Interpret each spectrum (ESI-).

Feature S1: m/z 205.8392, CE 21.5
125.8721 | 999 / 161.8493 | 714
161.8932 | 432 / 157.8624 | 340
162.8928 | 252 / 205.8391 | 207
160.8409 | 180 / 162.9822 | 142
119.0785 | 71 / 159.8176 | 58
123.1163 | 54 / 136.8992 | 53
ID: Likely inorganic or metal-containing ion. Retention time: 0.1 min.

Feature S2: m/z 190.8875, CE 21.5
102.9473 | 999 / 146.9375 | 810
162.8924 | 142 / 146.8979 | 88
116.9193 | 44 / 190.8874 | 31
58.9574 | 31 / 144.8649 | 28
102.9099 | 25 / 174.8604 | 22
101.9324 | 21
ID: Likely inorganic or metal-containing ion. The spectrum may be mixed. Retention time: 0.2 min.

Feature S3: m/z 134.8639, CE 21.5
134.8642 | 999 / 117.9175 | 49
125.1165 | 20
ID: Likely inorganic or metal-containing ion. This scan alone may not settle the call. The spectrum may be mixed. Retention time: 0.2 min.

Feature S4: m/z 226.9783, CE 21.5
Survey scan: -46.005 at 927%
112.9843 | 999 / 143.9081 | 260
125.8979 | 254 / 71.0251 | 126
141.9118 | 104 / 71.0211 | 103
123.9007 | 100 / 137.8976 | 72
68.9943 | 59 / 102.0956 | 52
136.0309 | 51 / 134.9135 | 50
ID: Likely inorganic or metal-containing ion. Retention time: 0.1 min.

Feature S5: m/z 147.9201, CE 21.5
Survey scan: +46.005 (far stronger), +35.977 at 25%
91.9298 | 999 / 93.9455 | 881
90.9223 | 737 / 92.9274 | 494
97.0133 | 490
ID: Likely inorganic or metal-containing ion. Retention time: 0.1 min.

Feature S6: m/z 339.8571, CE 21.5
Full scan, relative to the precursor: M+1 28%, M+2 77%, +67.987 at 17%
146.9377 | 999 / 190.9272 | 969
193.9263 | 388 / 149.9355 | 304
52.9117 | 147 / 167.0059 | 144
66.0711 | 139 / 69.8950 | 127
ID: Likely inorganic or metal-containing ion. Retention time: 0.1 min.

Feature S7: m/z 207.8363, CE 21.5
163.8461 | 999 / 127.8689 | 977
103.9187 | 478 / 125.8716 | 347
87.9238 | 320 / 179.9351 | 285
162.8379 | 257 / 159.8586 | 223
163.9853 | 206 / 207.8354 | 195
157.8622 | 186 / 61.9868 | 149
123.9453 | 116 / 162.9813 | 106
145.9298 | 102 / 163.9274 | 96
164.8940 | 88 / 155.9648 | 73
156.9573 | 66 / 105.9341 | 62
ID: Likely inorganic or metal-containing ion. The spectrum may be mixed. Retention time: 0.1 min.

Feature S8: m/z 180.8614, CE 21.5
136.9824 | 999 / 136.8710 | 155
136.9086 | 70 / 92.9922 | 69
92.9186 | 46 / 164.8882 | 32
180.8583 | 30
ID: Likely inorganic or metal-containing ion. The spectrum may be mixed. Retention time: 0.2 min.

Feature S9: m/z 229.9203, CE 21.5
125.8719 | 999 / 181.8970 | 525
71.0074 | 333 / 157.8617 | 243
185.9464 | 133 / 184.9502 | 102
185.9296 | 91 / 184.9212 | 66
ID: Likely inorganic or metal-containing ion. Retention time: 0.1 min.

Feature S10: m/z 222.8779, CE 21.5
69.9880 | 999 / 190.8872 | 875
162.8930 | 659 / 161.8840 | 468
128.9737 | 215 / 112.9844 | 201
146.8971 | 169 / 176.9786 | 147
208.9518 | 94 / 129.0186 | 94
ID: Likely inorganic or metal-containing ion. Retention time: 0.2 min.

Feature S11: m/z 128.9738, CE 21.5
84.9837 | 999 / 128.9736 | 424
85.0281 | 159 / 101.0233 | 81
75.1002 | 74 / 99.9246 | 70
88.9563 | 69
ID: Likely inorganic or metal-containing ion. This scan alone may not settle the call. The spectrum may be mixed. Retention time: 0.1 min.

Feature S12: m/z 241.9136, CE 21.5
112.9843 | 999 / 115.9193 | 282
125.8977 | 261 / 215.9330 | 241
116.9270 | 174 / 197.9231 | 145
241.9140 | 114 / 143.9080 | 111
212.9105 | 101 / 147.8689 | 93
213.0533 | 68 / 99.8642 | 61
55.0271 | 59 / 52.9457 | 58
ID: Likely inorganic or metal-containing ion. Retention time: 0.2 min.

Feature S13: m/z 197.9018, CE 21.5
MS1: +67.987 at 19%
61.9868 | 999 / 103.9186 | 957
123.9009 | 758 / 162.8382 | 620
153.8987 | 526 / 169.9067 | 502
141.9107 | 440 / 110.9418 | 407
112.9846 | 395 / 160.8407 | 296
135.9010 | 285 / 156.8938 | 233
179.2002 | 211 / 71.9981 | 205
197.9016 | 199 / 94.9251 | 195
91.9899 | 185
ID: Likely inorganic or metal-containing ion. Retention time: 0.1 min.

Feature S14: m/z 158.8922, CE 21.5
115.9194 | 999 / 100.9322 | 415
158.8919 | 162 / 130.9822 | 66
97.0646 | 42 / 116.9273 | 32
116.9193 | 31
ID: Likely inorganic or metal-containing ion. The spectrum may be mixed. Retention time: 0.2 min.

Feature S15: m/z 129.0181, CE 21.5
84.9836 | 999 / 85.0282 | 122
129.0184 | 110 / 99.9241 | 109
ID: Likely inorganic or metal-containing ion. This scan alone may not settle the call. The spectrum may be mixed. Retention time: 0.1 min.

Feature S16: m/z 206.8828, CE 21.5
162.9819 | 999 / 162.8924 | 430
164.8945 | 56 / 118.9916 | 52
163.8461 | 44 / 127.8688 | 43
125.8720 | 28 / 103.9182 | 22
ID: Likely inorganic or metal-containing ion. The spectrum may be mixed. Retention time: 0.2 min.

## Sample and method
Source: Solanum lycopersicum
Instrument: Thermo Q Exactive Plus Orbitrap
Sample: material: roots; extract: isopropanol/chloroform/methanol lipid extraction; strain: Moneymaker; treatment: hypoxia (48 h waterlogging); method: C30 reversed phase, negative mode; chromatography: Reversed phase; Thermo Accucore C30 (150 x 2.1mm,2.6um)
Data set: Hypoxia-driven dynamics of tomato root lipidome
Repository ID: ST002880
